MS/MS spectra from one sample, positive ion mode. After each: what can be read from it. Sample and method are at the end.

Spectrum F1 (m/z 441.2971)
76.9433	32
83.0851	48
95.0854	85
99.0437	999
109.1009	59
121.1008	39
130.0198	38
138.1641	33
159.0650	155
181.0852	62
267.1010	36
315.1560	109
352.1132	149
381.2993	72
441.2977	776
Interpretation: By mass alone: 159.0650 C7H11O4+, 109.1009 C8H13+, 99.0437 C5H7O2+, 95.0854 C7H11+. Ranked ion formulas (unconfirmed): C26H42NaO4+ (score 0.20, explains 74%). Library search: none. tR 1310 s.

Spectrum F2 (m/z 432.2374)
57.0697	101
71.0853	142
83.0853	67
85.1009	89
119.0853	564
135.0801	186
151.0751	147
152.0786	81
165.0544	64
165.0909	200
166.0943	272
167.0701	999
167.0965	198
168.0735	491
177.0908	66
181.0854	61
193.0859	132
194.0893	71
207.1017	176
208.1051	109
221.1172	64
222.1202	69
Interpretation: By mass alone: 167.0701 C9H11O3+, 165.0909 C10H13O2+, 151.0751 C9H11O2+, 135.0801 C9H11O+, 119.0853 C9H11+, 85.1009 C6H13+, 83.0853 C6H11+, 71.0853 C5H11+, 57.0697 C4H9+. Formula: undetermined. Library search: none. tR 1300 s.

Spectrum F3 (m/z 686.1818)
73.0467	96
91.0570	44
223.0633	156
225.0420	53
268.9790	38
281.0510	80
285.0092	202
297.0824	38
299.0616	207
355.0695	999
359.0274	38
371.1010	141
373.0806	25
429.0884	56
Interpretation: Reads as siloxane background ion. (p = 0.95). tR 1312 s.

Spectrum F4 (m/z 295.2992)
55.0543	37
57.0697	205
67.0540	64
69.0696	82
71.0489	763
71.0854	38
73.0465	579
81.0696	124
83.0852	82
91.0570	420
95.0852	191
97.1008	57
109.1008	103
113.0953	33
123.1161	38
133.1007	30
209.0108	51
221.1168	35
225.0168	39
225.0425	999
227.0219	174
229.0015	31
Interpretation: Ion C20H39O+, likely [M+H]+ of C20H38O; structure open. Much of the strong signal is not assigned to this ion. tR 1304 s.

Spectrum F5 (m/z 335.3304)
55.0543	66	C4H7+
57.0698	179	C4H9+
69.0698	110	C5H9+
71.0857	81	C5H11+
81.0696	132	C6H9+
83.0491	75	C5H7O+
83.0854	105	C6H11+
85.1010	106	C6H13+
95.0853	191	C7H11+
97.0650	78	C6H9O+
97.1010	95	C7H13+
107.0852	68	C8H11+
109.1008	125	C8H13+
123.1165	118	C9H15+
135.1165	65	C10H15+
149.0226	123
167.1430	165	C11H19O+
181.1593	67
195.1740	200	C13H23O+
209.1896	107	C14H25O+
237.2207	77	C16H29O+ (C7H14 lost)
335.3309	999	C23H43O+ precursor
Interpretation: Best ion formula, uncertain: C23H43O+. (p = 0.53). tR 1319 s.

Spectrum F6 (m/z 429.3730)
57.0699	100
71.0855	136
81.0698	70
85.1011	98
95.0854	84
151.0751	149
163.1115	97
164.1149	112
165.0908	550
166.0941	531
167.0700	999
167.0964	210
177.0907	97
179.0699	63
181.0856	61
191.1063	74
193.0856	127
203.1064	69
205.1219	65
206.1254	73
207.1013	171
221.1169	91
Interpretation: Best ion formula, uncertain: C29H49O2+. Much of the strong signal is not assigned to this ion. tR 1301 s.

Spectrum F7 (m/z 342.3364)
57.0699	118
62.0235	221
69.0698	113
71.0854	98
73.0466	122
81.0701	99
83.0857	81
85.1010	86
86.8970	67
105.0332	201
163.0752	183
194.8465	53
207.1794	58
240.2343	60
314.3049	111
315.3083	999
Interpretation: Composition C21H44NO2+; not identified further. A better scan would help confirm this. Much of the strong signal is not assigned to this ion. tR 1318 s.

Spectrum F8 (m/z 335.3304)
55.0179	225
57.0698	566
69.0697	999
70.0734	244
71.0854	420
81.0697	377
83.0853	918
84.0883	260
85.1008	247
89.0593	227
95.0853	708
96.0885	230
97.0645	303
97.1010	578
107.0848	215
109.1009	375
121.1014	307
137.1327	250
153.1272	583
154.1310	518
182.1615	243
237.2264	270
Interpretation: Ranked ion formulas (unconfirmed): C23H43O+ (score 0.71, explains 71%). If C23H43O+: fragments: 153.1272 C10H17O+, 137.1327 C10H17+, 121.1014 C9H13+, 109.1009 C8H13+, 107.0848 C8H11+, 97.1010 C7H13+, 97.0645 C6H9O+, 95.0853 C7H11+, 85.1008 C6H13+, 83.0853 C6H11+, 81.0697 C6H9+, 71.0854 C5H11+, 69.0697 C5H9+, 57.0698 C4H9+, 55.0179 C3H3O+. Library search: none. tR 1307 s.

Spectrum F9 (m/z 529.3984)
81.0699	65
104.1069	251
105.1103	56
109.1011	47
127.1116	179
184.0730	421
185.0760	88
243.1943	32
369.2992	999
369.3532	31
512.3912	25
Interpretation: By mass alone: 127.1116 C8H15O+, 104.1069 C5H14NO+, 81.0699 C6H9+. Possible markers: 104.1069 (choline). Ranked ion formulas (unconfirmed): C32H53N2O4+ (score 0.19, explains 79%). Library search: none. tR 1306 s.

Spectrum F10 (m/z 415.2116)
73.0466	43
111.0439	25
119.0848	999	C9H11+
120.0883	597
129.0546	43	C6H9O3+
135.0802	61	C9H11O+
136.0829	26
151.0746	511	C9H11O2+
152.0778	174
177.0905	135	C11H13O2+
178.0934	82
191.1058	157	C12H15O2+
192.1094	87
205.1217	62	C13H17O2+
206.1254	52
222.8749	24
Interpretation: Best ion formula, uncertain: C24H31O6+. (p = 0.75). tR 1311 s.

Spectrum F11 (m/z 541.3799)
340.3215	22
341.3233	61
373.1913	43	C22H30O3P+
429.2544	307	C26H38O3P+
485.3173	999	C30H46O3P+ (C4H8 lost)
541.3816	170	C34H54O3P+ precursor
Interpretation: Best ion formula, uncertain: C34H54O3P+. (p = 0.52). tR 1303 s.

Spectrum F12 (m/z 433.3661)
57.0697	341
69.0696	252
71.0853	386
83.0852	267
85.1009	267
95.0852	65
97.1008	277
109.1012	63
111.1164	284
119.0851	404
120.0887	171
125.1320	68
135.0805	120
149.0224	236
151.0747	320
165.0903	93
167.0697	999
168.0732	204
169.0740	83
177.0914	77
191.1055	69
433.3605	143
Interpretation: By mass alone: 135.0805 C9H11O+, 125.1320 C9H17+, 119.0851 C9H11+, 111.1164 C8H15+, 109.1012 C8H13+, 97.1008 C7H13+, 95.0852 C7H11+, 85.1009 C6H13+, 83.0852 C6H11+, 71.0853 C5H11+, 69.0696 C5H9+, 57.0697 C4H9+. Ranked ion formulas (unconfirmed): C28H49O3+ (score 0.35, explains 85%). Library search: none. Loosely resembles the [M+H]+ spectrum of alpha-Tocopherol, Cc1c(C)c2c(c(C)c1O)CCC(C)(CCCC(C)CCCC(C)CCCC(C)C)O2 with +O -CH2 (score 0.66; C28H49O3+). tR 1315 s.

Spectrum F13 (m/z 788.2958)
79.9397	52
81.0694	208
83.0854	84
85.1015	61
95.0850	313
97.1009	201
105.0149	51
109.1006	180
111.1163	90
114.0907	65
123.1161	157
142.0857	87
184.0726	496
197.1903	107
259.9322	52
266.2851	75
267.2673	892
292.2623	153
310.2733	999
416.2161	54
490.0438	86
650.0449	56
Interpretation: By mass alone: 142.0857 C7H12NO2+, 123.1161 C9H15+, 114.0907 C6H12NO+, 111.1163 C8H15+, 109.1006 C8H13+, 97.1009 C7H13+, 95.0850 C7H11+, 85.1015 C6H13+, 83.0854 C6H11+, 81.0694 C6H9+. Formula: undetermined. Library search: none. tR 1307 s.

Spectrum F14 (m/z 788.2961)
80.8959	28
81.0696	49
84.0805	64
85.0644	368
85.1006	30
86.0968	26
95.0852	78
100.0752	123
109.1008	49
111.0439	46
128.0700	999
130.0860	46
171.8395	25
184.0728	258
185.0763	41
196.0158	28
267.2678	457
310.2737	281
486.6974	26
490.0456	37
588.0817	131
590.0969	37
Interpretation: By mass alone: 128.0700 C6H10NO2+, 100.0752 C5H10NO+, 95.0852 C7H11+, 85.0644 C5H9O+, 84.0805 C5H10N+. Formula: undetermined. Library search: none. tR 1319 s.

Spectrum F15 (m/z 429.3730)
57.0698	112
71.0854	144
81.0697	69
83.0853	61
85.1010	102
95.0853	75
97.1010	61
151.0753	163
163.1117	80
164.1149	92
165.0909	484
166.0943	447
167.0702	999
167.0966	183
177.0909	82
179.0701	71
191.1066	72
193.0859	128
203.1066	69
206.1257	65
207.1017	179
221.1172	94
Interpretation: Best ion formula, uncertain: C29H49O2+. Much of the strong signal is not assigned to this ion. tR 1317 s.

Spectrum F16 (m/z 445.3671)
57.0698	122	C4H9+
69.0698	128	C5H9+
71.0855	169	C5H11+
73.0466	176
81.0697	134	C6H9+
83.0853	171	C6H11+
91.0572	127
95.0854	157	C7H11+
97.1007	144	C7H13+
99.0438	999	C5H7O2+
111.1164	132	C8H15+
139.0750	368	C8H11O2+
140.0787	179
149.0446	165
165.0542	102	C9H9O3+
165.0907	160	C10H13O2+
185.1175	127	C10H17O3+
186.1201	136
203.1273	187
204.1307	169
290.2921	101
360.0292	214
Interpretation: Best ion formula, uncertain: C29H49O3+. (p = 0.50). tR 1313 s.

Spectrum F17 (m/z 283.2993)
55.0177	107
55.0541	649	C4H7+
56.0210	36
56.0574	152
57.0697	422	C4H9+
58.0731	116
69.0696	999	C5H9+
70.0730	327
71.0852	178	C5H11+
72.0885	56
83.0852	762	C6H11+
84.0886	349
85.1008	95	C6H13+
86.1042	35
88.0754	466
89.0788	145
97.1008	541	C7H13+
98.1042	256
111.1166	100	C8H15+
112.1197	75
142.0857	568
143.0891	478
Interpretation: Tentatively the lipid FOH 19:1 (C19H38O, [M+H]+). (p = 0.51). tR 1301 s.

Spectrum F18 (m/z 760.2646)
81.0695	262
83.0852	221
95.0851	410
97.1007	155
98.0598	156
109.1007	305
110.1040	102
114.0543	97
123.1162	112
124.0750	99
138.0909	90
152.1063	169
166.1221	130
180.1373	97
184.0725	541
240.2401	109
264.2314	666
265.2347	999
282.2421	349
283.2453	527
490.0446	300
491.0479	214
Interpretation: By mass alone: 166.1221 C10H16NO+, 152.1063 C9H14NO+, 138.0909 C8H12NO+, 124.0750 C7H10NO+, 123.1162 C9H15+, 114.0543 C5H8NO2+, 109.1007 C8H13+, 98.0598 C5H8NO+, 97.1007 C7H13+, 95.0851 C7H11+, 83.0852 C6H11+, 81.0695 C6H9+. Formula: undetermined. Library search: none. tR 1304 s.

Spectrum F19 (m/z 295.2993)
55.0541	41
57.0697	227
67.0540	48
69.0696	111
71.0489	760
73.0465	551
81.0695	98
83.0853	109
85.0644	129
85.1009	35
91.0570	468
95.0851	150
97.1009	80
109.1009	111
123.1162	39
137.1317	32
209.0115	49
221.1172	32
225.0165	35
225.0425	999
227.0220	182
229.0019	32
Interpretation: Ion C20H39O+, likely [M+H]+ of C20H38O; structure open. Much of the strong signal is not assigned to this ion. tR 1318 s.

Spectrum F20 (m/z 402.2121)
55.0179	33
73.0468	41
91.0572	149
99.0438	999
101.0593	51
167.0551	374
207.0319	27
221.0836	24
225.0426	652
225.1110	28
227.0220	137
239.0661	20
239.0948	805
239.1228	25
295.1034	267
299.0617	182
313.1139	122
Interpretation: Reads as siloxane background ion. (p = 0.95). tR 1310 s.

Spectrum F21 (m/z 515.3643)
119.0851	33
253.1354	31
309.1942	25
347.1771	53	C20H28O3P+
367.3391	38
403.2399	341	C24H36O3P+
459.3020	999	C28H44O3P+ (C4H8 lost)
495.8942	21
515.3647	810	C32H52O3P+ precursor
Interpretation: [M+H]+ of C32H51O3P; a weak lead is Irgafos 38, CCOP(Oc1c(C)cc(C(C)(C)C)cc1C(C)(C)C)Oc1c(C)cc(C(C)(C)C)cc1C(C)(C)C or something close to it. (p = 0.50). tR 1311 s.
Structure candidates for C32H51O3P [M+H]+, most likely first: Irgafos 38, CCOP(Oc1c(C)cc(C(C)(C)C)cc1C(C)(C)C)Oc1c(C)cc(C(C)(C)C)cc1C(C)(C)C, p=0.21; CCCCOP(Oc1ccc(C(C)(C)C)cc1C(C)(C)C)Oc1ccc(C(C)(C)C)cc1C(C)(C)C (in silico), p=0.07; tert-butyl bis(2,4-ditert-butylphenyl) phosphite, CC(C)(C)OP(Oc1ccc(C(C)(C)C)cc1C(C)(C)C)Oc1ccc(C(C)(C)C)cc1C(C)(C)C, p=0.07; other, p=0.65

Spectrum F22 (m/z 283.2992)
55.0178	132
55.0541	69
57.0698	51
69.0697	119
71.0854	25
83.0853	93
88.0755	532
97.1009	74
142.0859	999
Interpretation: Composition C19H39O+; not identified further. A better scan would help confirm this. Much of the strong signal is not assigned to this ion. tR 1315 s.

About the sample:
Species: Homo sapiens
Instrument: Orbitrap Eclipse
Study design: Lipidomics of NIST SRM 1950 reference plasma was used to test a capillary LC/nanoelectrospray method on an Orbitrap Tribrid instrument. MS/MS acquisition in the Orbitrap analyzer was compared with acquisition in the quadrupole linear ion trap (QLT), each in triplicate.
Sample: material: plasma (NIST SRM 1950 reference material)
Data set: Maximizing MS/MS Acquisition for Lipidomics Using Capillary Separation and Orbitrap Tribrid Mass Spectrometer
Keywords: lipidomics, nanoLC, tribrid instrument
